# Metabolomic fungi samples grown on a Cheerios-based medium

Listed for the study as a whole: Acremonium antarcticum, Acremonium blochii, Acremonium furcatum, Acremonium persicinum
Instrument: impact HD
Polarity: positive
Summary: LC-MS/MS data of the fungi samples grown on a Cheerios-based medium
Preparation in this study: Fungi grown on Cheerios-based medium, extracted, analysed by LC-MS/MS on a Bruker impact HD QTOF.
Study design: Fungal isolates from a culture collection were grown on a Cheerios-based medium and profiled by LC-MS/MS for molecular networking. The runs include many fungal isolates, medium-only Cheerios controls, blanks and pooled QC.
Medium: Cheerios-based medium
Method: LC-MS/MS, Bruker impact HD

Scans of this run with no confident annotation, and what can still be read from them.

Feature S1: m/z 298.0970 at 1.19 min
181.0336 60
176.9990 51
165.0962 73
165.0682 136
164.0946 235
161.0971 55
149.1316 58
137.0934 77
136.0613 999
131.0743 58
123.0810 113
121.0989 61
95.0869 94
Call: Ion C11H16N5O3S+, likely [M+H]+ of C11H15N5O3S; structure open.
Peaks: 136.0613 C5H6N5+; 164.0946 C9H12N2O+•
Ranked candidates for C11H15N5O3S [M+H]+: 5'-methylthioadenosine, CSCC1OC(n2cnc3c(N)ncnc32)C(O)C1O, p=13%; CSC1C(O)C(CO)OC1n1cnc2c(N)ncnc21, p=5%; CC1(n2cnc3c(N)ncnc32)OC(CO)C(O)C1S, p=4%; something else, p=78%

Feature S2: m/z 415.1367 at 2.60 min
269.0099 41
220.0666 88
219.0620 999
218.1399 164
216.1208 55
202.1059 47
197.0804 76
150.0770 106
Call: Tentative composition C20H24NaO8+.
Peaks: 197.0804 C10H13O4+; 219.0620 C10H12NaO4+

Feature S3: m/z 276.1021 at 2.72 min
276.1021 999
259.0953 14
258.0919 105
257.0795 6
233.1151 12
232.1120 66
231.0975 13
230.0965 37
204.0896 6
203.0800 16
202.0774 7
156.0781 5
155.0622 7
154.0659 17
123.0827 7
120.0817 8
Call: Ion C18H14NO2+, likely [M+H]+ of C18H13NO2; structure open.
Peaks: 154.0659 C11H8N+; 230.0965 C17H12N+; 232.1120 C17H14N+; 258.0919 C18H12NO+; 276.1021 C18H14NO2+ precursor
Ranked candidates for C18H13NO2 [M+H]+: 5,6-dihydrobenzo[c]acridine-7-carboxylic acid, O=C(O)c1c2c(nc3ccccc13)-c1ccccc1CC2, p=35%; something else, p=65%

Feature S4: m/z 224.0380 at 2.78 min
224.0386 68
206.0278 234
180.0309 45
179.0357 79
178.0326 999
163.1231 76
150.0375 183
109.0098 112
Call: Tentative composition C10H10NO3S+. The call may need more than this one scan.
Peaks: 109.0098 C6H5S+; 150.0375 C8H8NS+; 178.0326 C9H8NOS+; 206.0278 C10H8NO2S+; 224.0386 C10H10NO3S+ precursor
Ranked candidates for C10H9NO3S [M+H]+: 2-(2-oxo-1,3-benzothiazol-3-yl)propanoic acid, CC(C(=O)O)n1c(=O)sc2ccccc21, p=7%; 2-(3-oxo-1,2-benzothiazol-2-yl)propanoic acid, CC(C(=O)O)n1sc2ccccc2c1=O, p=3%; something else, p=90%

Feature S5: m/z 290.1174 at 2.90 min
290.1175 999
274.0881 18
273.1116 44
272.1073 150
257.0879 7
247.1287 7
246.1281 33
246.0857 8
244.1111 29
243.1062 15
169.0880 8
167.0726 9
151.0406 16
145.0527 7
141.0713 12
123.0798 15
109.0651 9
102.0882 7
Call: Ion C19H16NO2+, likely [M+H]+ of C19H15NO2; structure open.
Peaks: 109.0651 C7H9O+; 246.1281 C18H16N+; 272.1073 C19H14NO+; 290.1175 C19H16NO2+ precursor

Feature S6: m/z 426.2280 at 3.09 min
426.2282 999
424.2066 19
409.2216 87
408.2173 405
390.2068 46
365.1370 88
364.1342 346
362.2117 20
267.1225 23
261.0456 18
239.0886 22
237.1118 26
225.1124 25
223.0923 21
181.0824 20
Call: Tentative composition C25H32NO5+.

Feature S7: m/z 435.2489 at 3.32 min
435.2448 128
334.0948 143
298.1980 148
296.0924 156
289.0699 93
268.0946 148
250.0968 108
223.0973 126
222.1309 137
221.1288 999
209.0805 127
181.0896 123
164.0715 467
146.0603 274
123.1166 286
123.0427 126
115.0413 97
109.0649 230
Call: Ion C23H35N2O6+, likely [M+H]+ of C23H34N2O6; structure open. This scan alone may not settle the call.
Peaks: 109.0649 C7H9O+; 123.1166 C9H15+; 146.0603 C9H8NO+; 164.0715 C9H10NO2+; 181.0896 C13H11N+•; 209.0805 C11H13O4+; 221.1288 C12H17N2O2+; 223.0973 C12H15O4+; 268.0946 C13H16O6+•; 435.2448 C23H35N2O6+ precursor

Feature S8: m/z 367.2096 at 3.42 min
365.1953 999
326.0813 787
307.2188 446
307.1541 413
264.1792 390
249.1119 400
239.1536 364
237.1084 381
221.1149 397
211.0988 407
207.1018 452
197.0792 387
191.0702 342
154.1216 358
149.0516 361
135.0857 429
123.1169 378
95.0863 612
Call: Small ions: 123.1169 C9H15+, 95.0863 C7H11+.

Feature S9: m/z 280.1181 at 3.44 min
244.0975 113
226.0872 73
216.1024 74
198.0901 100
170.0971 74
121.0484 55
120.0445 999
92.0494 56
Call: Ion C14H18NO5+, likely [M+H]+ of C14H17NO5; structure open.
Peaks: 92.0494 C6H6N+; 120.0445 C7H6NO+; 170.0971 C12H12N+; 216.1024 C13H14NO2+; 226.0872 C14H12NO2+; 244.0975 C14H14NO3+
Ranked candidates for C14H17NO5 [M+H]+: 2-(4-carboxyhexanoylamino)benzoic acid, CCC(CCC(=O)Nc1ccccc1C(=O)O)C(=O)O, p=15%; something else, p=85%

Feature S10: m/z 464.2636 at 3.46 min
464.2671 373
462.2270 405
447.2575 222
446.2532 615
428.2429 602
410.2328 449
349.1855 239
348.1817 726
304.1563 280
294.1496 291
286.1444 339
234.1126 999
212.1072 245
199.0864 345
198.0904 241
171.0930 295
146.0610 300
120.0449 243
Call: Tentative composition C25H38NO7+.
Peaks: 120.0449 C7H6NO+; 146.0610 C9H8NO+; 212.1072 C14H14NO+; 234.1126 C13H16NO3+; 286.1444 C17H20NO3+; 348.1817 C19H26NO5+; 410.2328 C25H32NO4+; 428.2429 C25H34NO5+; 446.2532 C25H36NO6+; 464.2671 C25H38NO7+ precursor

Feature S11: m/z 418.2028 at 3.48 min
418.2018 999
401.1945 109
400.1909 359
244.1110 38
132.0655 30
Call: Losses from the precursor: H2O to 400.1909. Small ions: 132.0655 C5H10NO3+.

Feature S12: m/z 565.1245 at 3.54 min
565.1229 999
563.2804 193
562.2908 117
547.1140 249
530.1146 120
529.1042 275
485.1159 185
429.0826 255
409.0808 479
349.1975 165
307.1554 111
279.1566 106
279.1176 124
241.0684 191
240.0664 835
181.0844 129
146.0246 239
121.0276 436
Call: Losses from the precursor: H2O to 547.1140, 2 H2O to 529.1042. Candidate ion formulas, none certain: C25H28BrF2N4O4+ (score 0.11, explains 91%).

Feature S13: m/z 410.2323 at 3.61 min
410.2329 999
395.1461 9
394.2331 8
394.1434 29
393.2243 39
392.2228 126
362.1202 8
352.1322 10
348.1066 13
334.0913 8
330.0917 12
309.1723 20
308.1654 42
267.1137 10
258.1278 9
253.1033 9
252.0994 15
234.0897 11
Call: Tentative composition C25H32NO4+.
Peaks: 308.1654 C20H22NO2+; 309.1723 C20H23NO2+•; 392.2228 C25H30NO3+; 410.2329 C25H32NO4+ precursor

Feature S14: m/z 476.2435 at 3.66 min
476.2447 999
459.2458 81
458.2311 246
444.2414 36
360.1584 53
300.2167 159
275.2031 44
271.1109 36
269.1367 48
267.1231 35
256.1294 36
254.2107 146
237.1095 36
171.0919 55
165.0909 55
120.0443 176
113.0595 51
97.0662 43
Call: Small ions: 171.0919 C11H11N2+. Candidate ion formulas, none certain: C21H38N3O7S+ (score 0.09, explains 83%).

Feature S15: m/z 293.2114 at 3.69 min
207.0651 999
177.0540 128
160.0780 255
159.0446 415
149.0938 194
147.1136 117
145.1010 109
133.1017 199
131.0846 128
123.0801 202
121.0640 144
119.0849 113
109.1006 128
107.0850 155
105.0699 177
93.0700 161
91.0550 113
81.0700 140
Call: The ion is C18H29O3+.

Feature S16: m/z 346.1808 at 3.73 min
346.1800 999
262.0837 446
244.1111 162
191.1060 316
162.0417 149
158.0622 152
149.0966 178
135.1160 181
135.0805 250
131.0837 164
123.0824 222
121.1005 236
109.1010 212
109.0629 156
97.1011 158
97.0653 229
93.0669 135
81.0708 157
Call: Small ions: 149.0966 C10H13O+, 135.0805 C9H11O+, 121.1005 C9H13+, 109.1010 C8H13+, 97.1011 C7H13+, 97.0653 C6H9O+.

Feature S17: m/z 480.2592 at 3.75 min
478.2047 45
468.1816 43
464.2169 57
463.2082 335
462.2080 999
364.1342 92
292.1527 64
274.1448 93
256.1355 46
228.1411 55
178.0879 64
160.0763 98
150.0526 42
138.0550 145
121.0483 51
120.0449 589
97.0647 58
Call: Small ions: 138.0550 C7H8NO2+, 97.0647 C6H9O+.

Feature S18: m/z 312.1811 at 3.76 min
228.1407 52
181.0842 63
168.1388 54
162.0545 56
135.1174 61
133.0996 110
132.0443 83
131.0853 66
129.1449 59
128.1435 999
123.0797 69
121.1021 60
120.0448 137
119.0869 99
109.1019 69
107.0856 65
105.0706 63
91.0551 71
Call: Candidate ion formulas, none certain: C16H26NO5+ (score 0.56, explains 60%). If C16H26NO5+: peaks explained: 168.1388 C10H18NO+, 162.0545 C9H8NO2+, 135.1174 C10H15+, 132.0443 C8H6NO+, 131.0853 C10H11+, 128.1435 C8H18N+, 121.1021 C9H13+, 120.0448 C7H6NO+, 109.1019 C8H13+, 107.0856 C8H11+, 105.0706 C8H9+, 91.0551 C7H7+.

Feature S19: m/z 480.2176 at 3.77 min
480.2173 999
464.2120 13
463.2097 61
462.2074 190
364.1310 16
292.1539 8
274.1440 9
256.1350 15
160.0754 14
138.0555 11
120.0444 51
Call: Losses from the precursor: H2O to 462.2074. Small ions: 138.0555 C7H8NO2+.

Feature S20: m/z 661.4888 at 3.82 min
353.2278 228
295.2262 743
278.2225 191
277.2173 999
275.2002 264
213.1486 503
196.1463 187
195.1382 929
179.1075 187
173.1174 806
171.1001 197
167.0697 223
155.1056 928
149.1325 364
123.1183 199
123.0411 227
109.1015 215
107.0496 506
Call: Tentative composition C36H69O10+.
Peaks: 107.0496 C7H7O+; 109.1015 C8H13+; 149.1325 C11H17+; 167.0697 C9H11O3+; 173.1174 C9H17O3+; 179.1075 C11H15O2+; 195.1382 C12H19O2+; 213.1486 C12H21O3+; 275.2002 C18H27O2+; 277.2173 C18H29O2+; 295.2262 C18H31O3+; 353.2278 C27H29+

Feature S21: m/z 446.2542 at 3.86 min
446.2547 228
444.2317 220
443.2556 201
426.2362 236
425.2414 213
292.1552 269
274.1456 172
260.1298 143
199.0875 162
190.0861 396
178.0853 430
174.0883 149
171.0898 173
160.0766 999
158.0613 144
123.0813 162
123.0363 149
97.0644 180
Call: The ion is C25H36NO6+. This scan alone may not settle the call.

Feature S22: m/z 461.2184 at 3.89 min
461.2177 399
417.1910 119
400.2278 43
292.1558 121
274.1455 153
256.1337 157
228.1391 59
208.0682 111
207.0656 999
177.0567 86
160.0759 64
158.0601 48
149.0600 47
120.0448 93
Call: Candidate ion formulas, none certain: C26H29N4O4+ (score 0.47, explains 88%).

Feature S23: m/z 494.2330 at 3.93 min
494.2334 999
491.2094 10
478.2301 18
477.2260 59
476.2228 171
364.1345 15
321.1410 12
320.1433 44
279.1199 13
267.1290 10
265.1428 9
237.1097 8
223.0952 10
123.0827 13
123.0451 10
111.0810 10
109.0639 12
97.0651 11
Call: Losses from the precursor: H2O to 476.2228. Small ions: 111.0810 C7H11O+, 97.0651 C6H9O+.

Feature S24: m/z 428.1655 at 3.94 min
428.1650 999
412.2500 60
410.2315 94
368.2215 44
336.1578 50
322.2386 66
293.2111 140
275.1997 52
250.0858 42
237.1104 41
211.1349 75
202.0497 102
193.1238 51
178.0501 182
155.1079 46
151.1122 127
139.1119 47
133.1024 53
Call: Small ions: 151.1122 C10H15O+, 139.1119 C9H15O+.

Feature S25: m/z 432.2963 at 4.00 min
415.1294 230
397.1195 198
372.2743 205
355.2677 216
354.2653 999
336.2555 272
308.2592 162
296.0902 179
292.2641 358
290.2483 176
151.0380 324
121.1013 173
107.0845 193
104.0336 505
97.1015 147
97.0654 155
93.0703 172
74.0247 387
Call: Likely 4-acetyloxy-2-amino-3,5,14-trihydroxyicos-6-enoic acid, CCCCCCC(O)CCCCCCC=CC(O)C(OC(C)=O)C(O)C(N)C(=O)O or a close isomer (C22H41NO7, [M+H]+).
Peaks: 74.0247 C2H4NO2+; 93.0703 C7H9+; 97.0654 C6H9O+; 97.1015 C7H13+; 104.0336 C3H6NO3+; 121.1013 C9H13+; 290.2483 C19H32NO+; 292.2641 C19H34NO+; 308.2592 C19H34NO2+; 354.2653 C20H36NO4+; 372.2743 C20H38NO5+
Ranked candidates for C22H41NO7 [M+H]+: Sphingofungin C, CCCCCCC(O)CCCCCCC=CC(OC(C)=O)C(O)C(O)C(N)C(=O)O, p=21%; 4-acetyloxy-2-amino-3,5,14-trihydroxyicos-6-enoic acid, CCCCCCC(O)CCCCCCC=CC(O)C(OC(C)=O)C(O)C(N)C(=O)O, p=4%; something else, p=75%
